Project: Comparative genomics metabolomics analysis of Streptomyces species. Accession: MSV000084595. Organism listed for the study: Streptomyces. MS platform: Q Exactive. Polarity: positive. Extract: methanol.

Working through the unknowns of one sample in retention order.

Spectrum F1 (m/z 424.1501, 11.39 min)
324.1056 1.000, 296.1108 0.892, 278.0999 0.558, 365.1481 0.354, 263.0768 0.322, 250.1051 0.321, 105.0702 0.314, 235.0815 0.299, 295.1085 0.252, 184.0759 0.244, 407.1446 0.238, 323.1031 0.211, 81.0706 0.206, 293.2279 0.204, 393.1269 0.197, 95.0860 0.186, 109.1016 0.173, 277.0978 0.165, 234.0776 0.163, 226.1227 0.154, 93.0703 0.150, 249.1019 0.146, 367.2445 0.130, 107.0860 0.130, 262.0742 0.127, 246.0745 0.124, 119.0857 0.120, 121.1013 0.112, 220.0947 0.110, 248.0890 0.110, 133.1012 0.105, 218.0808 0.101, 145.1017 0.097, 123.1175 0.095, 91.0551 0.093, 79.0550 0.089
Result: Neutral losses: C5H7NO3 to 295.1085. Small ions: 145.1017 C11H13+, 133.1012 C10H13+, 123.1175 C9H15+, 121.1013 C9H13+, 119.0857 C9H11+, 109.1016 C8H13+, 107.0860 C8H11+, 105.0702 C8H9+, 95.0860 C7H11+, 93.0703 C7H9+, 81.0706 C6H9+.

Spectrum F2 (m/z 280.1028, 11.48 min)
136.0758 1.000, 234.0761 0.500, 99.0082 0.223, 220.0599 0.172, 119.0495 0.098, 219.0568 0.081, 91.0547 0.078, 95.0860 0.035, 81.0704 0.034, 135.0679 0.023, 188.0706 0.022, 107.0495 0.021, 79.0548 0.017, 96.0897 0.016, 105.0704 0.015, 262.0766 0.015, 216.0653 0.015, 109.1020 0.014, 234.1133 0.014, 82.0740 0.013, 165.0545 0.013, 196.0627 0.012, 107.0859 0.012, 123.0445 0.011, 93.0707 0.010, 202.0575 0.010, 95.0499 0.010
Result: Small ions: 99.0082 C4H3O3+.

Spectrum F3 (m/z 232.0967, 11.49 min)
136.0758 1.000 C8H10NO+, 99.0082 0.271 C4H3O3+, 105.0703 0.215 C8H9+, 91.0548 0.175 C7H7+, 119.0495 0.154 C8H7O+, 188.1525 0.039, 135.0677 0.030, 71.0135 0.025, 106.0734 0.025, 146.0599 0.022, 120.0116 0.022, 188.0712 0.019, 216.0674 0.018, 107.0492 0.017, 132.0888 0.015, 81.0706 0.015, 81.0341 0.015, 118.0656 0.015, 95.0495 0.013, 216.1820 0.013, 216.1464 0.013, 104.0710 0.013, 93.0704 0.012, 119.0855 0.012, 109.1016 0.012, 178.0948 0.012, 160.1211 0.011, 122.1048 0.011, 146.1050 0.010, 79.0549 0.010, 83.0862 0.010, 120.0888 0.010, 206.0826 0.010
Result: Ion C13H14NO3+, likely [M+H]+ of C13H13NO3; structure open.
